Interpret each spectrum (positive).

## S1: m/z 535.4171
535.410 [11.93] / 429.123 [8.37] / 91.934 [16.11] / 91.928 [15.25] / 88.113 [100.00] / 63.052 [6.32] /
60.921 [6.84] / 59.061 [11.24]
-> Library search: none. No formula scored well. Fragments with one fitting formula: 88.113 C5H14N+, 59.061 C2H7N2+. Retention 1.8 min.

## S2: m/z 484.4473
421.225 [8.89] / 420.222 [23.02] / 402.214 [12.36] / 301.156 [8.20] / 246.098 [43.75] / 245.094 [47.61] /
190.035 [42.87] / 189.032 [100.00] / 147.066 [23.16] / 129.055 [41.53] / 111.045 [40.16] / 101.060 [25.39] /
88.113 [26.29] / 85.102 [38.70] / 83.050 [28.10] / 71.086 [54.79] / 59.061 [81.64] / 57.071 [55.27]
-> Best ion formula, uncertain: C30H59O4+. What was isolated is the M+1 isotope of that ion. Retention 1.9 min.

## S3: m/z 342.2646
342.264 [56.25] <C19H36NO4+ precursor> / 334.076 [3.45] / 302.147 [10.25] / 301.141 [100.00] / 283.264 [3.74] / 237.983 [3.73] /
173.921 [3.77] / 99.045 [6.61] <C5H7O2+> / 91.931 [5.94] / 88.113 [20.53] <C5H14N+> / 87.045 [3.10] / 85.029 [91.80] <C4H5O2+> /
84.093 [3.10] / 60.082 [4.28] <C3H10N+> / 59.061 [8.06] / 57.071 [3.88]
-> Best ion formula, uncertain: C19H36NO4+. Retention 2.1 min.

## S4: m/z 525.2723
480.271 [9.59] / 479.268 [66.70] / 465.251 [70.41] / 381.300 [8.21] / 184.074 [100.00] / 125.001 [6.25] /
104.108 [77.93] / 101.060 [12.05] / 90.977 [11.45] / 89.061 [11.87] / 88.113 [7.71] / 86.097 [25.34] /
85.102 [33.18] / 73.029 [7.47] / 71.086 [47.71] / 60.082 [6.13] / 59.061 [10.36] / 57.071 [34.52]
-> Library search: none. No formula scored well. Precursor loses CH2O2 to 479.268, C2H4O2 to 465.251. Fragments with one fitting formula: 104.108 C5H14NO+, 89.061 C4H9O2+, 88.113 C5H14N+, 86.097 C5H12N+, 85.102 C6H13+, 73.029 C3H5O2+, 71.086 C5H11+, 60.082 C3H10N+, 59.061 C2H7N2+, 57.071 C4H9+. Retention 6.8 min.

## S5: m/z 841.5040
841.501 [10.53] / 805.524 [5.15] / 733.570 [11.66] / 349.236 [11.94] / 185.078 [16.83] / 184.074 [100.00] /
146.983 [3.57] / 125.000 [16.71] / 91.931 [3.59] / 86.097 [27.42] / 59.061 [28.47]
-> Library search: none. No formula scored well. Fragments with one fitting formula: 86.097 C5H12N+, 59.061 C2H7N2+. Retention 13.5 min.

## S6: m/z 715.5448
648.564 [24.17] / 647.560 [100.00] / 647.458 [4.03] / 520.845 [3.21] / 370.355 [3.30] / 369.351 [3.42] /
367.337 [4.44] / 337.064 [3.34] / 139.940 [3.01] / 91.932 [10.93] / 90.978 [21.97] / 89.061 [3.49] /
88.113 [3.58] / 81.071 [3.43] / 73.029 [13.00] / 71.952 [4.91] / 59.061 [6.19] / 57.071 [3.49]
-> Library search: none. No formula scored well. Fragments with one fitting formula: 73.029 C3H5O2+, 59.061 C2H7N2+. Retention 15.0 min.

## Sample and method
Source: Homo sapiens
MS platform: Q-Exactive
Preparation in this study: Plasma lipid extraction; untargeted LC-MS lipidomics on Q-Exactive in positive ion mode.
Material: plasma
Method: positive mode LC-MS, Q-Exactive
Clinical group: normal control
Dataset: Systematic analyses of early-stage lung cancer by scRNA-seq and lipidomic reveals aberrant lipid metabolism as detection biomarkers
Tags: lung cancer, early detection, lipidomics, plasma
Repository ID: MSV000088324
